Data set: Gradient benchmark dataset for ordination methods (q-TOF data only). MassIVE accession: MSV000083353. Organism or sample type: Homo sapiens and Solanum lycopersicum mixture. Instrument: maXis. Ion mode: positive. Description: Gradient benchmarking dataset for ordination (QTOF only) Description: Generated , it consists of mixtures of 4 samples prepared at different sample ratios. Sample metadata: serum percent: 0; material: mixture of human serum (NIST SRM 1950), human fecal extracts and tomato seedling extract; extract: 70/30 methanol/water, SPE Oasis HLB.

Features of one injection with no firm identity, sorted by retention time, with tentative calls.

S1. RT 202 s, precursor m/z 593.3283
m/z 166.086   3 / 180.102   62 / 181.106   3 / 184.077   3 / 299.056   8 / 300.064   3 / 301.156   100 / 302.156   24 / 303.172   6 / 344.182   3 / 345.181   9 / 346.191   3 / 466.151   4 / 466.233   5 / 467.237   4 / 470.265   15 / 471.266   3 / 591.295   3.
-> Ion C33H45N4O6+, likely [M+H]+ of C33H44N4O6; structure open. A better scan would help confirm this.
Candidates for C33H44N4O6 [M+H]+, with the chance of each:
- CCC1=C(C)C(=O)NC1CC1=NC(=Cc2[nH]c(CC3NC(=O)C(CC)C3C)c(C)c2CCC(=O)O)C(CCC(=O)O)=C1C (in silico): 0.09
- CCC=C(C)C(Cc1[nH]c(C=C2N=C(CC3NC(=O)C(C)=C3CC)C(C)=C2CCC(=O)O)c(CCC(=O)O)c1C)NC=O: 0.03
- something else: 0.88

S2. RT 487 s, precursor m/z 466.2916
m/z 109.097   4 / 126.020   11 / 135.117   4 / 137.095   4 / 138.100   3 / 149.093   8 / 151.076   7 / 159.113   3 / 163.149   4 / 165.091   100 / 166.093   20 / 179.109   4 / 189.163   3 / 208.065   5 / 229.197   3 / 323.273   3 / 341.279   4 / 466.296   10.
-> Ion formula probably C22H45NO7P+. Another ion of the same compound would help confirm this.

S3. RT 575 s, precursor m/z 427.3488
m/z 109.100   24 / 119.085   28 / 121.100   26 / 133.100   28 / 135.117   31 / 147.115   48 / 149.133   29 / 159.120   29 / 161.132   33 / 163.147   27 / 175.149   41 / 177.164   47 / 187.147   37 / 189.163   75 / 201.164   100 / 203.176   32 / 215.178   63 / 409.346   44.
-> Ion formula probably C24H47N2O4+. This spectrum alone may not be enough to confirm it.
